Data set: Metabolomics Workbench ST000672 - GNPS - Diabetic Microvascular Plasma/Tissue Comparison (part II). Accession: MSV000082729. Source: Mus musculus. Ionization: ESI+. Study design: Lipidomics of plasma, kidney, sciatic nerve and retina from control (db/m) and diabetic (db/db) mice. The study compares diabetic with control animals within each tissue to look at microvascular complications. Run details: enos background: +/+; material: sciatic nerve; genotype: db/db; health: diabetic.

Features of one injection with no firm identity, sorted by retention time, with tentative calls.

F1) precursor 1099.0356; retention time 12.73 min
# tall
1099.0316 [C71H136NO6+ (precursor)]
# medium
601.5170 / 799.7500 [C53H99O4+] / 801.7659 [C53H101O4+]
# short
573.4821 / 575.4983 / 825.7661 [C55H101O4+] / 827.7770 / 1063.9967 / 1082.0062 [C71H133O6+ loss of NH3]
ID: Ion formula probably C71H136NO6+.

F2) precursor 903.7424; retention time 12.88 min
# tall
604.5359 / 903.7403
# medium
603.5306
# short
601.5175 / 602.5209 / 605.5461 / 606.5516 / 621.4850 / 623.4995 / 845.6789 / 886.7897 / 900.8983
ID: Ion formula probably C57H100NaO6+.

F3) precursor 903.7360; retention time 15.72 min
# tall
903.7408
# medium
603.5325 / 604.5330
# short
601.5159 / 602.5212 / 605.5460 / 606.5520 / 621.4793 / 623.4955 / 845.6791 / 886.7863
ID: Ion formula probably C57H100NaO6+. This ion alone may not settle the call.

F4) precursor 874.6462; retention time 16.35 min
# tall
575.5013 [C37H67O4+] / 577.5160 [C37H69O4+] / 601.5173 [C39H69O4+]
# medium
603.5322 [C39H71O4+] / 689.6407 [C45H85O4+]
# short
184.0728 [C5H15NO4P+] / 263.2363 / 573.4840 / 576.5059 / 600.5067 / 839.7404 / 857.7550 / 871.9866
ID: Ion formula probably C48H93NO10P+.

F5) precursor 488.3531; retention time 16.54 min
# tall
488.3561 [C26H50NO7+ (precursor)]
# medium
471.3315 [C26H47O7+ loss of NH3]
# short
88.1127 / 89.0594 / 102.1287 / 121.0656 [C8H9O+] / 133.0798 / 133.0894 / 165.0891 / 177.1136 / 233.1911 [C16H25O+] / 277.2068 / 359.2084 [C18H31O7+] / 453.3418
ID: Tentatively CC(C)(C)CC(C)(C)c1ccc(OCCOCCOCCOCCOCCOCCO)cc1 or a related isomer (C26H46O7, [M+NH4]+). Likely class: Benzene and substituted derivatives.
Possible structures for C26H46O7 [M+NH4]+ (probability): CC(C)(C)CC(C)(C)c1ccc(OCCOCCOCCOCCOCCOCCO)cc1 (0.44); none of these (0.56)

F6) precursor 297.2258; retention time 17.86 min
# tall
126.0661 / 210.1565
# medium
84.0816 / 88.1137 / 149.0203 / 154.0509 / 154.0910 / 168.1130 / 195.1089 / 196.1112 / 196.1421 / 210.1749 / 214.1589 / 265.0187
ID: Low-mass fragments fit 84.0816 C5H10N+. Commonly read as 84.0816 (lysine or pipecolate immonium), though other structures fit.

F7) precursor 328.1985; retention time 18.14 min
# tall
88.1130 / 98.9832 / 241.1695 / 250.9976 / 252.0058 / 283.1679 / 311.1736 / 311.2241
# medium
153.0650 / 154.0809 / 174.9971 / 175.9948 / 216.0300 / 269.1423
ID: Neutral losses: NH3 to 311.1736. Low-mass fragments fit 88.1130 C5H14N+.

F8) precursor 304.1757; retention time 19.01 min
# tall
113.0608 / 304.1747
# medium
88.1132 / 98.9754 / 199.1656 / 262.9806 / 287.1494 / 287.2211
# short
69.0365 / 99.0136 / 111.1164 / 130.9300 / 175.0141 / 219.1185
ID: Ion formula probably C15H22N5O2+. The call may need more than this one scan.

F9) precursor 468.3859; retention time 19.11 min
# tall
468.3885 [C24H54NO7+ (precursor)]
# medium
283.1744 [C12H27O7+]
# short
88.1126 / 89.0617 / 133.0866 / 177.1141 / 451.3651 [C24H51O7+ loss of NH3]
ID: Tentatively Hexaethylene glycol monododecyl ether, CCCCCCCCCCCCOCCOCCOCCOCCOCCOCCO or a related isomer (C24H50O7, [M+NH4]+). Likely class: Organooxygen compounds.
Possible structures for C24H50O7 [M+NH4]+ (probability): Hexaethylene glycol monododecyl ether, CCCCCCCCCCCCOCCOCCOCCOCCOCCOCCO (0.27); CCCCCCCCCCC(C)OCCOCCOCCOCCOCCOCCO (in silico) (0.04); CCCCCCCC(CCCC)OCCOCCOCCOCCOCCOCCO (0.03); none of these (0.66)
